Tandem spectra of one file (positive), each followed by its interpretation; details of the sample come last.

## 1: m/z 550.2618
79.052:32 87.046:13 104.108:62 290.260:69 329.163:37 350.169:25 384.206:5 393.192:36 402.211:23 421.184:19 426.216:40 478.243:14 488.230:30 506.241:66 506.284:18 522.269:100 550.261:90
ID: Precursor loses CO to 522.269. Fragments with one fitting formula: 104.108 C5H14NO+. No formula scored well. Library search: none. It comes off at 290 s.

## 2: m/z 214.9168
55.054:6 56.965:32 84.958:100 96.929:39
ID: Likely inorganic or metal-containing ion. Confidence 0.80. It comes off at 293 s.

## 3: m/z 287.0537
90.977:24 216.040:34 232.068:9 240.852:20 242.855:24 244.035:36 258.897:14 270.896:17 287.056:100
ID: Ion formula probably C15H11O6+. This scan alone may not settle the call. It comes off at 300 s.

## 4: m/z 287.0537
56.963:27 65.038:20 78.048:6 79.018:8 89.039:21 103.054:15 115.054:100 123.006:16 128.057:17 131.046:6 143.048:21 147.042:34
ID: Ion formula probably C15H11O6+. This scan alone may not settle the call. Confidence 0.83. It comes off at 300 s.
Annotated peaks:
m/z 65.038 C5H5+
m/z 79.018 C5H3O+
m/z 89.039 C7H5+
m/z 103.054 C8H7+
m/z 115.054 C9H7+
m/z 143.048 C10H7O+

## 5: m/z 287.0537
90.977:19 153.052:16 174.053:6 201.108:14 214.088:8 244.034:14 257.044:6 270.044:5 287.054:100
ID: Ion formula probably C15H11O6+. This scan alone may not settle the call. It comes off at 301 s.

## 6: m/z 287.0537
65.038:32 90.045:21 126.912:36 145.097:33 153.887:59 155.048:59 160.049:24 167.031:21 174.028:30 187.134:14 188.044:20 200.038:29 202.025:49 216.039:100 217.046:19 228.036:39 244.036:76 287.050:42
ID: Ion formula probably C15H11O6+. Some main peaks are unassigned, so the spectrum may be mixed. It comes off at 301 s.

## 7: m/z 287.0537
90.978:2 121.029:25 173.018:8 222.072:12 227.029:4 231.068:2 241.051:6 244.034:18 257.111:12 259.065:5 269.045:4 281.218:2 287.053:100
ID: Ion formula probably C15H11O6+. It comes off at 301 s.

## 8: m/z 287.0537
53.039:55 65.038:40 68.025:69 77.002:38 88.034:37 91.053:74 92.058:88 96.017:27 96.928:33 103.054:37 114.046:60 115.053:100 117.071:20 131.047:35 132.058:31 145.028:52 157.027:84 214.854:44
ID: Ion formula probably C15H11O6+. This scan alone may not settle the call. Confidence 0.84. It comes off at 301 s.
Annotated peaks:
m/z 53.039 C4H5+
m/z 65.038 C5H5+
m/z 91.053 C7H7+
m/z 103.054 C8H7+
m/z 114.046 C9H6+•
m/z 115.053 C9H7+
m/z 145.028 C9H5O2+

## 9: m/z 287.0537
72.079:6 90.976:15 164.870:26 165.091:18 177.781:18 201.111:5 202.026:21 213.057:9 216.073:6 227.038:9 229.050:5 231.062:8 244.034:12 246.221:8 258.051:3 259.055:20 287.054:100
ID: Ion formula probably C15H11O6+. This scan alone may not settle the call. It comes off at 302 s.

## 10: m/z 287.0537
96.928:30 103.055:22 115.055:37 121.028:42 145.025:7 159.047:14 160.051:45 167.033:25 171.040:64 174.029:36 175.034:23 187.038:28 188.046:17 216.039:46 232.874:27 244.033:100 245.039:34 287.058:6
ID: Ion formula probably C15H11O6+. Some main peaks are unassigned, so the spectrum may be mixed. It comes off at 302 s.

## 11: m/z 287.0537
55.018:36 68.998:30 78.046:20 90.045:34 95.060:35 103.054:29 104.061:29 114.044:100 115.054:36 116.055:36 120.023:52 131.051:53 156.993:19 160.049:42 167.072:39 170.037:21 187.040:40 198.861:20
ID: Ion formula probably C15H11O6+. This scan alone may not settle the call. Some main peaks are unassigned, so the spectrum may be mixed. It comes off at 302 s.

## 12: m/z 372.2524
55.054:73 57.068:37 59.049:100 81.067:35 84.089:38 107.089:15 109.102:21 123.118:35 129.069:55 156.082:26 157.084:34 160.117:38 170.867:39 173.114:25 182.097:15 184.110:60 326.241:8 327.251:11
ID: Fragments with one fitting formula: 129.069 C10H9+, 109.102 C8H13+, 59.049 C3H7O+, 55.054 C4H7+. No formula scored well. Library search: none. It comes off at 302 s.

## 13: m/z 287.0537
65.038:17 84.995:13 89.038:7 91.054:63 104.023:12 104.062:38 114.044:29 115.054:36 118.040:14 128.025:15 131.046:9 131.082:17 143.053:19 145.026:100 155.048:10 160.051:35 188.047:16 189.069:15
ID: Ion formula probably C15H11O6+. This scan alone may not settle the call. It comes off at 303 s.

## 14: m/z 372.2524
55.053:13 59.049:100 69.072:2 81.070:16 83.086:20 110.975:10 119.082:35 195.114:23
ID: Fragments with one fitting formula: 83.086 C6H11+, 81.070 C6H9+, 59.049 C3H7O+. No formula scored well. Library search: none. It comes off at 304 s.

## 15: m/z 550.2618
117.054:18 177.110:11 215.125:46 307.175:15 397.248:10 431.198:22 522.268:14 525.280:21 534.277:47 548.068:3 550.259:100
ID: Precursor loses CO to 522.268. Fragments with one fitting formula: 117.054 C5H9O3+. No formula scored well. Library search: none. It comes off at 304 s.

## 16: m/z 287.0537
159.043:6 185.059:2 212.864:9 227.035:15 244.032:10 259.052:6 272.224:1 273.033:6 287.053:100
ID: Ion formula probably C15H11O6+. This scan alone may not settle the call. It comes off at 304 s.

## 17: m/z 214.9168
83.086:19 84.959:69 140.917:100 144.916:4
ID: Ion formula probably C3H2Cl2N2O3P+. Confidence 0.88. It comes off at 306 s.

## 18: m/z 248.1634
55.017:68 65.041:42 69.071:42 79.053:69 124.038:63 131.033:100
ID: Ion formula probably C15H22NO2+. Some main peaks are unassigned, so the spectrum may be mixed. It comes off at 307 s.

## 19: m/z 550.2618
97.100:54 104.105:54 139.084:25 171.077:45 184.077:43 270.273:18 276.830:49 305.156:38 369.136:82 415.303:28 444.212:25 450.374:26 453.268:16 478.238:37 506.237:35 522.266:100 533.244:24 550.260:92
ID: Precursor loses CO to 522.266. Fragments with one fitting formula: 97.100 C7H13+. No formula scored well. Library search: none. It comes off at 309 s.

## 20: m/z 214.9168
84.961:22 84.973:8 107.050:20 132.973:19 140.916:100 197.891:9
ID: Likely inorganic or metal-containing ion. Confidence 0.65. It comes off at 310 s.

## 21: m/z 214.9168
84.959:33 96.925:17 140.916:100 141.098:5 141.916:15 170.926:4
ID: Likely inorganic or metal-containing ion. Confidence 0.80. It comes off at 312 s.

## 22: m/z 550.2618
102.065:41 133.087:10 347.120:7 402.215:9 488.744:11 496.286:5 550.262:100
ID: Fragments with one fitting formula: 133.087 C6H13O3+, 102.065 C3H8N3O+. No formula scored well. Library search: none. It comes off at 312 s.

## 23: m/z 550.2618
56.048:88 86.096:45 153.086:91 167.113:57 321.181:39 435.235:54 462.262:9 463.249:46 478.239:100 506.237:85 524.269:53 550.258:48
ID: Fragments with one fitting formula: 86.096 C5H12N+, 56.048 C3H6N+. No formula scored well. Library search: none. It comes off at 312 s.

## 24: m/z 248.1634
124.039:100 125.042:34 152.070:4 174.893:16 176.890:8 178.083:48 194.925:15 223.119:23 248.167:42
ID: C15H22NO2+; most likely C15H21NO2 as [M+H]+. No structure assigned. It comes off at 313 s.

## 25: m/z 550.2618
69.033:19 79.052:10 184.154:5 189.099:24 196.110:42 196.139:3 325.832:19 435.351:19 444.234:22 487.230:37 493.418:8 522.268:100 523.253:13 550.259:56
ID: Precursor loses HCN to 523.253, CO to 522.268. Candidate ion formulas, none certain: C26H41NNaO10+ (score 0.31, explains 73%). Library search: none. It comes off at 315 s.

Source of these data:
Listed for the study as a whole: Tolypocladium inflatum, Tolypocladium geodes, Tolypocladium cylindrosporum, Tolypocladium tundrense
MS platform: 6545 Q-TOF LC/MS
Preparation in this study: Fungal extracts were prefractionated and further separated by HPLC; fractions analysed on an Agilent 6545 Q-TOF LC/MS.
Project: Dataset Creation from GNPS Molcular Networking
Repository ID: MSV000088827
